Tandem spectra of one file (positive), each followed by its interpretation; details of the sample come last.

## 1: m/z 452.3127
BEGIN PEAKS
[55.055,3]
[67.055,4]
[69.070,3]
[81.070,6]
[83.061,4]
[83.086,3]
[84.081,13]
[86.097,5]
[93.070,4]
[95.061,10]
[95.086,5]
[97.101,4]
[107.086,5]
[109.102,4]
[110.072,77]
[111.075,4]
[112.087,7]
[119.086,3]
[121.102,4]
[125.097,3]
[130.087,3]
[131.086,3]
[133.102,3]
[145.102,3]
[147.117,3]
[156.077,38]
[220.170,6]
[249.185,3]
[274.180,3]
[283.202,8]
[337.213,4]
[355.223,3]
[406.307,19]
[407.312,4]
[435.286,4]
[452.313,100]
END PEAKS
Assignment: Likely formula C24H41N3O5 ([M+H]+, ion C24H42N3O5+). A better scan would help confirm this. Estimated probability 0.89. Observed at 3.5 min.
Peak assignments: 452.313 precursor; 435.286 C24H39N2O5+ (loss of NH3); 406.307 C23H40N3O3+ (loss of CH2O2); 355.223 C18H31N2O5+ (loss of C6H11N); 337.213 C18H29N2O4+; 283.202 C15H27N2O3+; 274.180 C17H24NO2+; 249.185 C16H25O2+; 220.170 C14H22NO+; 156.077 C6H10N3O2+; 147.117 C11H15+; 125.097 C8H13O+; 121.102 C9H13+; 112.087 C5H10N3+; 110.072 C5H8N3+; 109.102 C8H13+; 107.086 C8H11+; 97.101 C7H13+; 95.086 C7H11+; 95.061 C5H7N2+; 93.070 C7H9+; 86.097 C5H12N+; 84.081 C5H10N+; 83.061 C4H7N2+; 81.070 C6H9+; 67.055 C5H7+
Structure candidates for C24H41N3O5 [M+H]+, most likely first: 11% O=C(O)CCCCCCCCCCCCCCCCC(=O)NC(Cc1cnc[nH]1)C(=O)O (in silico); 4% O=C(CCCCCCCC1OC1CCCCCCCCO)NC(Cc1cnc[nH]1)C(=O)O (in silico); 85% something else

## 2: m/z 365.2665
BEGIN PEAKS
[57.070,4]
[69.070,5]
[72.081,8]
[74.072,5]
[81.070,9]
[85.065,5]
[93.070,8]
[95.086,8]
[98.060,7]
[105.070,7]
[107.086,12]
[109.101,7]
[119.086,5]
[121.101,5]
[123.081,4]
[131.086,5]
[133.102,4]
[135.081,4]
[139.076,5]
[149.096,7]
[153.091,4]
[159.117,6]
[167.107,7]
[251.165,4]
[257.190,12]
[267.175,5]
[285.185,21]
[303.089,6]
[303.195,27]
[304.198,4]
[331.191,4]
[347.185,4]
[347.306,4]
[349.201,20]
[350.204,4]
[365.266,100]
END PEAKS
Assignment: Small ions: 159.117 C12H15+, 149.096 C10H13O+, 139.076 C8H11O2+, 135.081 C9H11O+, 133.102 C10H13+, 131.086 C10H11+, 123.081 C8H11O+, 121.101 C9H13+, 119.086 C9H11+, 109.101 C8H13+, 107.086 C8H11+, 105.070 C8H9+, 98.060 C5H8NO+, 95.086 C7H11+, 93.070 C7H9+, 85.065 C5H9O+, 81.070 C6H9+, 74.072 C2H8N3+, 72.081 C4H10N+, 69.070 C5H9+, 57.070 C4H9+. No confident formula. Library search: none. Observed at 3.9 min.

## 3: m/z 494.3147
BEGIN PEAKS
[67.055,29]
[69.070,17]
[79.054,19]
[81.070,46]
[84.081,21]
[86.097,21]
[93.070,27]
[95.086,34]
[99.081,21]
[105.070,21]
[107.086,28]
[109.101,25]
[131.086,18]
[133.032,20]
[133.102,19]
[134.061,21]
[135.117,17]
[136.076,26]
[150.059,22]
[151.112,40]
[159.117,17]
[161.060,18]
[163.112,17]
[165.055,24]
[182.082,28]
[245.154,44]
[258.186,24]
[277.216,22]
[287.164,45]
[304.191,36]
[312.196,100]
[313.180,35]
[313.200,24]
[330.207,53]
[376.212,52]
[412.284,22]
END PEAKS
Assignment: Small ions: 163.112 C11H15O+, 159.117 C12H15+, 151.112 C10H15O+, 136.076 C8H10NO+, 135.117 C10H15+, 133.102 C10H13+, 131.086 C10H11+, 109.101 C8H13+, 107.086 C8H11+, 105.070 C8H9+, 99.081 C6H11O+, 95.086 C7H11+, 93.070 C7H9+, 86.097 C5H12N+, 84.081 C5H10N+, 81.070 C6H9+, 79.054 C6H7+, 69.070 C5H9+, 67.055 C5H7+. Often a marker: 136.076 (tyrosine immonium), 86.097 (leucine or isoleucine immonium), 84.081 (lysine or pipecolate immonium); isomers are possible. No confident formula. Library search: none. Observed at 3.6 min.

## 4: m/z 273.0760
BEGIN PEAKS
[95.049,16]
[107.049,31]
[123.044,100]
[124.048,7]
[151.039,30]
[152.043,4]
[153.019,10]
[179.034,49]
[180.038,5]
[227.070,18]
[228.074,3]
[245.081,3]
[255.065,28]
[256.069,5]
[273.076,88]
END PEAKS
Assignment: [M+H]+ of C15H12O5; best candidate, uncertain: BIDD:ER0071, O=C1c2c(O)cc(O)cc2OCC1c1ccc(O)cc1. Estimated probability 0.52. Observed at 3.5 min.
Peak assignments: 273.076 precursor; 255.065 C15H11O4+ (loss of H2O); 227.070 C14H11O3+ (loss of CH2O2); 179.034 C9H7O4+ (loss of C6H6O); 153.019 C7H5O4+; 151.039 C8H7O3+; 123.044 C7H7O2+; 107.049 C7H7O+; 95.049 C6H7O+
Structure candidates for C15H12O5 [M+H]+, most likely first: 52% BIDD:ER0071, O=C1c2c(O)cc(O)cc2OCC1c1ccc(O)cc1; 18% 6-Hydroxydihydrodaidzein, O=C1c2cc(O)c(O)cc2OCC1c1ccc(O)cc1; 5% 8-Hydroxydihydrodaidzein, O=C1c2ccc(O)c(O)c2OCC1c1ccc(O)cc1; 4% 7,8-dihydroxy-3-(4-hydroxyphenyl)-3,4-dihydrochromen-2-one, O=C1Oc2c(ccc(O)c2O)CC1c1ccc(O)cc1; 21% something else

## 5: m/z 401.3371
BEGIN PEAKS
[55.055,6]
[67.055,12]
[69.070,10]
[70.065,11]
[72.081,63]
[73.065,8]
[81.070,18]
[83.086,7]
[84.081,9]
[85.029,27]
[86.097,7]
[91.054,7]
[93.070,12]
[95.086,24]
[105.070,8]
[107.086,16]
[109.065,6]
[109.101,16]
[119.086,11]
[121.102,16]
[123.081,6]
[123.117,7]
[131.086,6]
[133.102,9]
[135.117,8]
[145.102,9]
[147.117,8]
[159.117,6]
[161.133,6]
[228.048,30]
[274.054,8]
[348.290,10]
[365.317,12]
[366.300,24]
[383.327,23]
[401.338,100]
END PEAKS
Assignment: Likely formula C22H44N2O4 ([M+H]+, ion C22H45N2O4+). Estimated probability 0.80. Observed at 3.6 min.
Peak assignments: 401.338 precursor; 383.327 C22H43N2O3+ (loss of H2O); 366.300 C22H40NO3+ (loss of H2O + NH3); 365.317 C22H41N2O2+ (loss of 2 H2O); 348.290 C22H38NO2+ (loss of 2 H2O + NH3); 161.133 C12H17+; 159.117 C12H15+; 147.117 C11H15+; 145.102 C11H13+; 135.117 C10H15+; 133.102 C10H13+; 131.086 C10H11+; 123.117 C9H15+; 123.081 C8H11O+; 121.102 C9H13+; 119.086 C9H11+; 109.101 C8H13+; 109.065 C7H9O+; 107.086 C8H11+; 105.070 C8H9+; 95.086 C7H11+; 93.070 C7H9+; 91.054 C7H7+; 86.097 C5H12N+; 85.029 C4H5O2+; 84.081 C5H10N+; 83.086 C6H11+; 81.070 C6H9+; 73.065 C4H9O+; 72.081 C4H10N+; 70.065 C4H8N+; 69.070 C5H9+; 67.055 C5H7+; 55.055 C4H7+

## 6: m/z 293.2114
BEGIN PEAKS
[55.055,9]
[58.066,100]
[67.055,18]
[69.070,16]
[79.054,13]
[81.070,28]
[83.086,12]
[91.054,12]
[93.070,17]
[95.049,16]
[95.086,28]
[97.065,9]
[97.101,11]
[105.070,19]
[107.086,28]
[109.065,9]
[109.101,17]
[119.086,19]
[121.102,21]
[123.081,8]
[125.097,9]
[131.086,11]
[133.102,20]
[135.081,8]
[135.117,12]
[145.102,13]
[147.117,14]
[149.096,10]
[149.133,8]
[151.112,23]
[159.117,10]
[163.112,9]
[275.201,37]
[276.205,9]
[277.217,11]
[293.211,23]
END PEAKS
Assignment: Ion formula C18H29O3+; adduct and structure open. Likely class: Fatty Acyls. Estimated probability 1.00. Observed at 3.6 min.
Peak assignments: 293.211 precursor; 275.201 C18H27O2+ (loss of H2O); 163.112 C11H15O+; 159.117 C12H15+; 151.112 C10H15O+; 149.133 C11H17+; 149.096 C10H13O+; 147.117 C11H15+; 145.102 C11H13+; 135.117 C10H15+; 135.081 C9H11O+; 133.102 C10H13+; 131.086 C10H11+; 125.097 C8H13O+; 123.081 C8H11O+; 121.102 C9H13+; 119.086 C9H11+; 109.101 C8H13+; 109.065 C7H9O+; 107.086 C8H11+; 105.070 C8H9+; 97.101 C7H13+; 97.065 C6H9O+; 95.086 C7H11+; 95.049 C6H7O+; 93.070 C7H9+; 91.054 C7H7+; 83.086 C6H11+; 81.070 C6H9+; 79.054 C6H7+; 69.070 C5H9+; 67.055 C5H7+; 55.055 C4H7+

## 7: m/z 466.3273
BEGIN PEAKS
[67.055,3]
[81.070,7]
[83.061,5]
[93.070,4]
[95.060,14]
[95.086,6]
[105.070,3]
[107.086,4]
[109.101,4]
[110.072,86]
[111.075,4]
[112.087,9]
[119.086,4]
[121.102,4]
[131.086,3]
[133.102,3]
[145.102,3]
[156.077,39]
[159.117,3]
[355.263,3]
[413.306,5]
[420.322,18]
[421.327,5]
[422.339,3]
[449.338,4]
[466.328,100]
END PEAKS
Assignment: Ion formula probably C25H44N3O5+. Estimated probability 0.53. Observed at 3.8 min.
Peak assignments: 466.328 precursor; 420.322 C24H42N3O3+ (loss of CH2O2); 156.077 C6H10N3O2+; 121.102 C9H13+; 119.086 C9H11+; 112.087 C5H10N3+; 110.072 C5H8N3+; 109.101 C8H13+; 107.086 C8H11+; 95.086 C7H11+; 95.060 C5H7N2+; 93.070 C7H9+; 83.061 C4H7N2+; 81.070 C6H9+
Structure candidates for C25H43N3O5 [M+H]+, most likely first: 10% O=C(O)CCCCCCCCCCCCCCCCCC(=O)NC(Cc1cnc[nH]1)C(=O)O (in silico); 90% something else

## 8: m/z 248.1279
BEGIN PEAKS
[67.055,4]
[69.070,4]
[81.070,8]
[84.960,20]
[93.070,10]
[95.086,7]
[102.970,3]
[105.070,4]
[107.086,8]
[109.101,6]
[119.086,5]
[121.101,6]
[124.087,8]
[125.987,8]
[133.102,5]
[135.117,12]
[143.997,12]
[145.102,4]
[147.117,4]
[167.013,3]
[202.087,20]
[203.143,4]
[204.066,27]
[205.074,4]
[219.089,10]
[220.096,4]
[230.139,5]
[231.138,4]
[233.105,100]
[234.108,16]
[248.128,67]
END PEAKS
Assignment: Ion formula probably C14H18NO3+. Estimated probability 0.53. Observed at 4.2 min.
Peak assignments: 248.128 precursor; 233.105 C13H15NO3+•; 219.089 C12H13NO3+•; 204.066 C11H10NO3+ (loss of C3H8); 202.087 C12H12NO2+ (loss of C2H6O); 135.117 C10H15+; 133.102 C10H13+; 121.101 C9H13+; 119.086 C9H11+; 109.101 C8H13+; 107.086 C8H11+; 95.086 C7H11+; 93.070 C7H9+; 81.070 C6H9+; 67.055 C5H7+

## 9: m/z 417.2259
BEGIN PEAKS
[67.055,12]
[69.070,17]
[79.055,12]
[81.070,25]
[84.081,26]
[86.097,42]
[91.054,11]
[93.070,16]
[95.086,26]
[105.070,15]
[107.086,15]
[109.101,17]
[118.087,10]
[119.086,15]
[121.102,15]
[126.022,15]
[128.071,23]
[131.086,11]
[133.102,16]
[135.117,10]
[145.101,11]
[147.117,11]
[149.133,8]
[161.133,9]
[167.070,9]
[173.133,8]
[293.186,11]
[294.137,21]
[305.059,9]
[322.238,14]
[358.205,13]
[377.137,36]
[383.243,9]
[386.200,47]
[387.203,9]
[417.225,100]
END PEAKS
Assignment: Small ions: 173.133 C13H17+, 161.133 C12H17+, 149.133 C11H17+, 147.117 C11H15+, 145.101 C11H13+, 135.117 C10H15+, 133.102 C10H13+, 131.086 C10H11+, 128.071 C6H10NO2+, 121.102 C9H13+, 119.086 C9H11+, 118.087 C5H12NO2+, 109.101 C8H13+, 107.086 C8H11+, 105.070 C8H9+, 95.086 C7H11+, 93.070 C7H9+, 91.054 C7H7+, 86.097 C5H12N+, 84.081 C5H10N+, 81.070 C6H9+, 79.055 C6H7+, 69.070 C5H9+, 67.055 C5H7+. Often a marker: 91.054 (benzyl or tropylium), 86.097 (leucine or isoleucine immonium), 84.081 (lysine or pipecolate immonium); isomers are possible. No confident formula. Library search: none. Observed at 4.1 min.

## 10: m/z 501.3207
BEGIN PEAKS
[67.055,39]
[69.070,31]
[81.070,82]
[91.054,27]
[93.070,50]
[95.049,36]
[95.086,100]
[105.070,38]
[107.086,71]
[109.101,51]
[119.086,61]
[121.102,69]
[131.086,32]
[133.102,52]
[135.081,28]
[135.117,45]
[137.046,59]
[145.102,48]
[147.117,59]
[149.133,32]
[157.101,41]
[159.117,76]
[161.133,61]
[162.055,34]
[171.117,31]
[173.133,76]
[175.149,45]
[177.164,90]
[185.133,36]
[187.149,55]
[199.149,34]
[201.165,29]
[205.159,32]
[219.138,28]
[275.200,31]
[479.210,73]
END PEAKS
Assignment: Small ions: 173.133 C13H17+, 171.117 C13H15+, 161.133 C12H17+, 159.117 C12H15+, 157.101 C12H13+, 149.133 C11H17+, 147.117 C11H15+, 145.102 C11H13+, 137.046 C5H5N4O+, 135.117 C10H15+, 135.081 C9H11O+, 133.102 C10H13+, 131.086 C10H11+, 121.102 C9H13+, 119.086 C9H11+, 109.101 C8H13+, 107.086 C8H11+, 105.070 C8H9+, 95.086 C7H11+, 95.049 C6H7O+, 93.070 C7H9+, 91.054 C7H7+, 81.070 C6H9+, 69.070 C5H9+, 67.055 C5H7+. Often a marker: 91.054 (benzyl or tropylium); isomers are possible. No confident formula. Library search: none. Observed at 4.2 min.

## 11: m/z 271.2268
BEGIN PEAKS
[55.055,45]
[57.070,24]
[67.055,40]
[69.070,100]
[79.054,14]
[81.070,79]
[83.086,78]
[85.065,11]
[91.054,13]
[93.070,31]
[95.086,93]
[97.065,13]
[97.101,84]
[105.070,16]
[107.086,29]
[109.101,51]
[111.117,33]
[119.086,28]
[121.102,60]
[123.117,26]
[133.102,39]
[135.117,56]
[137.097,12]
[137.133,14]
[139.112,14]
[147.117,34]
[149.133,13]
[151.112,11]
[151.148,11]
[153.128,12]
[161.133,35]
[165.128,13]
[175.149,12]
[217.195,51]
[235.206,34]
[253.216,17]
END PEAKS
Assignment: Ion formula C16H31O3+; adduct and structure open. Estimated probability 1.00. Observed at 3.9 min.
Peak assignments: 253.216 C16H29O2+ (loss of H2O); 235.206 C16H27O+ (loss of 2 H2O); 217.195 C16H25+ (loss of 3 H2O); 175.149 C13H19+ (loss of C3H12O3); 153.128 C10H17O+; 151.148 C11H19+; 149.133 C11H17+; 147.117 C11H15+; 139.112 C9H15O+; 137.133 C10H17+; 137.097 C9H13O+; 135.117 C10H15+; 133.102 C10H13+; 123.117 C9H15+; 121.102 C9H13+; 119.086 C9H11+; 111.117 C8H15+; 109.101 C8H13+; 107.086 C8H11+; 105.070 C8H9+; 97.101 C7H13+; 97.065 C6H9O+; 95.086 C7H11+; 93.070 C7H9+; 91.054 C7H7+; 85.065 C5H9O+; 83.086 C6H11+; 81.070 C6H9+; 79.054 C6H7+; 69.070 C5H9+; 67.055 C5H7+; 57.070 C4H9+; 55.055 C4H7+

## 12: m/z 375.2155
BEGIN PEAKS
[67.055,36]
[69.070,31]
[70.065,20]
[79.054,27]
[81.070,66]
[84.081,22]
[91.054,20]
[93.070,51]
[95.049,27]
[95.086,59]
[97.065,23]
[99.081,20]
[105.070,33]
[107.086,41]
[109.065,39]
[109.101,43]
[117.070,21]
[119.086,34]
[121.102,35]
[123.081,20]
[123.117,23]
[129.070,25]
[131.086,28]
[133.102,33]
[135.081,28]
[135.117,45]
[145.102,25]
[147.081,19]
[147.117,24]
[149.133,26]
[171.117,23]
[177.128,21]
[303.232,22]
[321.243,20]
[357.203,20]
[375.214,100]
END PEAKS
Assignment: Small ions: 171.117 C13H15+, 149.133 C11H17+, 147.117 C11H15+, 145.102 C11H13+, 135.117 C10H15+, 135.081 C9H11O+, 133.102 C10H13+, 131.086 C10H11+, 129.070 C10H9+, 123.117 C9H15+, 123.081 C8H11O+, 121.102 C9H13+, 119.086 C9H11+, 117.070 C9H9+, 109.101 C8H13+, 109.065 C7H9O+, 107.086 C8H11+, 105.070 C8H9+, 99.081 C6H11O+, 97.065 C6H9O+, 95.086 C7H11+, 95.049 C6H7O+, 93.070 C7H9+, 91.054 C7H7+, 84.081 C5H10N+, 81.070 C6H9+, 79.054 C6H7+, 70.065 C4H8N+, 69.070 C5H9+, 67.055 C5H7+. Often a marker: 91.054 (benzyl or tropylium), 84.081 (lysine or pipecolate immonium), 70.065 (proline immonium); isomers are possible. No confident formula. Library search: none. Observed at 3.6 min.

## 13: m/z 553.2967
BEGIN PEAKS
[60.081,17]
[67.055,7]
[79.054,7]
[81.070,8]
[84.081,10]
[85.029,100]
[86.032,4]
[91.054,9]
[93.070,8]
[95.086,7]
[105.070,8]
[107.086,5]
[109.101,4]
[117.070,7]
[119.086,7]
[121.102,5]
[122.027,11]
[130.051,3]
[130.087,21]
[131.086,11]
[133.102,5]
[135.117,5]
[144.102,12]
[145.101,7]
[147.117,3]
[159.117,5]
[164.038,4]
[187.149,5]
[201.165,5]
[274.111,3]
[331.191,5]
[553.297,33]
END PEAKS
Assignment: Small ions: 145.101 C11H13+, 144.102 C7H14NO2+, 133.102 C10H13+, 131.086 C10H11+, 130.087 C6H12NO2+, 119.086 C9H11+, 117.070 C9H9+, 107.086 C8H11+, 105.070 C8H9+, 95.086 C7H11+, 93.070 C7H9+, 91.054 C7H7+, 85.029 C4H5O2+, 84.081 C5H10N+, 81.070 C6H9+, 79.054 C6H7+, 67.055 C5H7+, 60.081 C3H10N+. Often a marker: 85.029 (the acylcarnitine marker); isomers are possible. No confident formula. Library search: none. Observed at 4.1 min.

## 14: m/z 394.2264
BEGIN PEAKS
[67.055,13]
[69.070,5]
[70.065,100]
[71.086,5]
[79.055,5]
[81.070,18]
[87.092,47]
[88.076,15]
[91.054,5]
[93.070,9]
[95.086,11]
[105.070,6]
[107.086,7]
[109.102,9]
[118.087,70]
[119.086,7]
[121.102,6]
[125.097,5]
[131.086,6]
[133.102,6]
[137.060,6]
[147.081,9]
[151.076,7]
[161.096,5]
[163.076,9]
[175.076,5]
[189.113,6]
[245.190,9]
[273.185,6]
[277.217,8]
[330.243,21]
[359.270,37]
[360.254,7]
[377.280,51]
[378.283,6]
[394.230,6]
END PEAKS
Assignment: Ion formula C18H36NO6S+; adduct and structure open. A better scan would help confirm this. Estimated probability 0.90. Observed at 3.8 min.
Peak assignments: 394.230 precursor; 245.190 C17H25O+; 189.113 C9H17O4+; 175.076 C11H11O2+; 163.076 C10H11O2+; 161.096 C11H13O+; 151.076 C9H11O2+; 147.081 C10H11O+; 137.060 C8H9O2+; 133.102 C10H13+; 131.086 C10H11+; 125.097 C8H13O+; 121.102 C9H13+; 119.086 C9H11+; 109.102 C8H13+; 107.086 C8H11+; 105.070 C8H9+; 95.086 C7H11+; 93.070 C7H9+; 91.054 C7H7+; 81.070 C6H9+; 79.055 C6H7+; 71.086 C5H11+; 69.070 C5H9+; 67.055 C5H7+

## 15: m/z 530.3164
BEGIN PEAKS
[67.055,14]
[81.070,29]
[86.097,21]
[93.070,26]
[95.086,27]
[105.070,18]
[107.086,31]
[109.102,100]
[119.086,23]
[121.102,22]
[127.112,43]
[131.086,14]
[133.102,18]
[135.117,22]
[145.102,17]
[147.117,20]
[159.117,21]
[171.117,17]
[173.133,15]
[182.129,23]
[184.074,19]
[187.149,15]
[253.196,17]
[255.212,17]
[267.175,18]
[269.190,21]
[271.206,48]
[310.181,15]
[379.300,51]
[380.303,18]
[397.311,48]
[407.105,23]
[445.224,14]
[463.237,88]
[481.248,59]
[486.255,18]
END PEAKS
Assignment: Small ions: 173.133 C13H17+, 171.117 C13H15+, 159.117 C12H15+, 147.117 C11H15+, 145.102 C11H13+, 135.117 C10H15+, 133.102 C10H13+, 131.086 C10H11+, 127.112 C8H15O+, 121.102 C9H13+, 119.086 C9H11+, 109.102 C8H13+, 107.086 C8H11+, 105.070 C8H9+, 95.086 C7H11+, 93.070 C7H9+, 86.097 C5H12N+, 81.070 C6H9+, 67.055 C5H7+. No confident formula. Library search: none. Observed at 4.2 min.

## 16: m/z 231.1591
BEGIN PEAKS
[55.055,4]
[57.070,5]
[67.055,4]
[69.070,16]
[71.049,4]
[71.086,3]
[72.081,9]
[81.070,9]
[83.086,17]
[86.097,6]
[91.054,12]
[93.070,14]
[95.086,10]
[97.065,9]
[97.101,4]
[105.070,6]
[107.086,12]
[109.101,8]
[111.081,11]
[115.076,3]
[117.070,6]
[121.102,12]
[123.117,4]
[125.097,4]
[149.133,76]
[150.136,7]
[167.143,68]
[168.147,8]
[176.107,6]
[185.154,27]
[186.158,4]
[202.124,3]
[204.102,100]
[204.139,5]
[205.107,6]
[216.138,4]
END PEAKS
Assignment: Likely formula C12H22O4 ([M+H]+, ion C12H23O4+). Estimated probability 0.96. Observed at 3.8 min.
Peak assignments: 185.154 C11H21O2+ (loss of CH2O2); 167.143 C11H19O+ (loss of CH2O2 + H2O); 149.133 C11H17+ (loss of CH6O4); 121.102 C9H13+; 117.070 C9H9+; 111.081 C7H11O+; 109.101 C8H13+; 107.086 C8H11+; 105.070 C8H9+; 97.101 C7H13+; 97.065 C6H9O+; 95.086 C7H11+; 93.070 C7H9+; 91.054 C7H7+; 83.086 C6H11+; 81.070 C6H9+; 69.070 C5H9+; 67.055 C5H7+; 57.070 C4H9+; 55.055 C4H7+
Structure candidates for C12H22O4 [M+H]+, most likely first: 39% Dodecanedioic acid, O=C(O)CCCCCCCCCCC(=O)O; 61% something else

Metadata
Organism or sample type: Mus musculus
Acquired on: Q Exactive
Material: feces
Project: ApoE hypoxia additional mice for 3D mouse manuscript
Tags: bile acids, murine
